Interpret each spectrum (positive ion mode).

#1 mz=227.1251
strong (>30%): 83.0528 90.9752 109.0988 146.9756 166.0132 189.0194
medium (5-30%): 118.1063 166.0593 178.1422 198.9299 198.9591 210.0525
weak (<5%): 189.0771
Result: Best ion formula, uncertain: C10H20NaO4+. Another ion of the same compound would help confirm this. Some main peaks are unassigned, so the spectrum may be mixed. Observed at 907 s.

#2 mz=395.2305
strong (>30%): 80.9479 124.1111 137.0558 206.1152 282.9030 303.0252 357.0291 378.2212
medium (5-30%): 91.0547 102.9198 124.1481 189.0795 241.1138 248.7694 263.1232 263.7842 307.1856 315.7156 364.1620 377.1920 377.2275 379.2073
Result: Unassigned. Observed at 929 s.

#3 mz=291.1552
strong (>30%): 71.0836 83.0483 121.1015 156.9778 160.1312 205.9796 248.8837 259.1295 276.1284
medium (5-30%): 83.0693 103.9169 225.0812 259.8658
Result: Losses from the precursor: CH4O to 259.1295. Observed at 927 s.

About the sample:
Organism or sample type: Homo sapiens
Instrument: 6540 Q-TOF LC/MS
Material: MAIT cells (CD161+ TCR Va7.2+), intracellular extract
Treatment: IL-12/IL-18 cytokines
Time: 16 h
Dataset: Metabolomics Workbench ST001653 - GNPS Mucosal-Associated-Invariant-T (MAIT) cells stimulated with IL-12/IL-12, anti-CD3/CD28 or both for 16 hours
